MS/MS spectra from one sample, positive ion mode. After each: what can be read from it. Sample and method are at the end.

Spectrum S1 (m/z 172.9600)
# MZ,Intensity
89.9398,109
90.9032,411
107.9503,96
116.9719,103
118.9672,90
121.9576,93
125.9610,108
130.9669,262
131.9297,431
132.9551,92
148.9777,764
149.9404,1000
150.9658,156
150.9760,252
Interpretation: Reads as inorganic or metal-containing ion. Confidence 0.80. Retention time: 478 s.

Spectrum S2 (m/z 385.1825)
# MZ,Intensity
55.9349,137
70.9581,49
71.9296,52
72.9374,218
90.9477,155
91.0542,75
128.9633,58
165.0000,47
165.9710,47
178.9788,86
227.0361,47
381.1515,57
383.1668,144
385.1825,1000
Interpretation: Probably not a sample metabolite as such: iron adduct ion, FeC14H37N2O4S+. Confidence 0.53. Retention time: 478 s.

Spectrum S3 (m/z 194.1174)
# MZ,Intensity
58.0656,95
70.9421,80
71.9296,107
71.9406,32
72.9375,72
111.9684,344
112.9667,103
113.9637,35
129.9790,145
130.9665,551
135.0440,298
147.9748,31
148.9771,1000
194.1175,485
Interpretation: Ion formula probably C11H16NO2+. Much of the strong signal is not assigned to this ion. Retention time: 475 s.

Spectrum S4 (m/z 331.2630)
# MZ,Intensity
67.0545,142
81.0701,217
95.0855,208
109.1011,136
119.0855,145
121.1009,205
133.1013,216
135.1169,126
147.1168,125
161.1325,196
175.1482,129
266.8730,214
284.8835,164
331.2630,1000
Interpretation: A weak lead: FA 22:4;O, C22H36O3, [M+H-H2O]+. Confidence 0.82. Retention time: 478 s.
Peak formulas, by exact mass: 67.0545 = C5H7+; 81.0701 = C6H9+; 95.0855 = C7H11+; 109.1011 = C8H13+; 119.0855 = C9H11+; 121.1009 = C9H13+; 133.1013 = C10H13+; 135.1169 = C10H15+; 147.1168 = C11H15+; 161.1325 = C12H17+; 175.1482 = C13H19+; 331.2630 = C22H35O2+ (precursor)

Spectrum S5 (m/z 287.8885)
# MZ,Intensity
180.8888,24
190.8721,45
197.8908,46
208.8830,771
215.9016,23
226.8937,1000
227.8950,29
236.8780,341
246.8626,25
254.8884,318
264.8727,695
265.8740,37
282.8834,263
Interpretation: Reads as inorganic or metal-containing ion. Confidence 0.80. Retention time: 479 s.

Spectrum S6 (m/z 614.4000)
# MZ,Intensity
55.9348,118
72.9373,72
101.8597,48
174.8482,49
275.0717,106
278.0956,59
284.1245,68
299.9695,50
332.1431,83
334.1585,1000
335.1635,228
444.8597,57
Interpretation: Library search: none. Candidate ion formulas, none certain: C29H61NO10P+ 0.10. Retention time: 476 s.

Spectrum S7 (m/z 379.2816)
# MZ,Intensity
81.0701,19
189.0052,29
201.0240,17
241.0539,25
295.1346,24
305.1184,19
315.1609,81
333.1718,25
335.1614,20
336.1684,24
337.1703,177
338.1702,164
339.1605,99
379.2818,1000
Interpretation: Composition C21H40NaO4+; not identified further. Another ion of the same compound would help confirm this. Retention time: 475 s.

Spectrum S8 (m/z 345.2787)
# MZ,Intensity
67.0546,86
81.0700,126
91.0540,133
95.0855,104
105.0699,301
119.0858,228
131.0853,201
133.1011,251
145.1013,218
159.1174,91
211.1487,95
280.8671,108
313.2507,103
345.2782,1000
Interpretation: A weak lead: FA 22:4;O methyl ester, C23H38O3, [M+H-H2O]+. Confidence 0.61. Retention time: 477 s.
Peak formulas, by exact mass: 67.0546 = C5H7+; 81.0700 = C6H9+; 91.0540 = C7H7+; 95.0855 = C7H11+; 105.0699 = C8H9+; 119.0858 = C9H11+; 131.0853 = C10H11+; 133.1011 = C10H13+; 145.1013 = C11H13+; 159.1174 = C12H15+; 345.2782 = C23H37O2+ (precursor)

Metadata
Species: Mus musculus
Mass spectrometer: Q Exactive
Sample: material: uterus; extract: methanol-water (1:1); sex: female; method: C18 reverse phase, positive ESI, Q Exactive
Project: ABX 3D Mouse Plates 17-21
Repository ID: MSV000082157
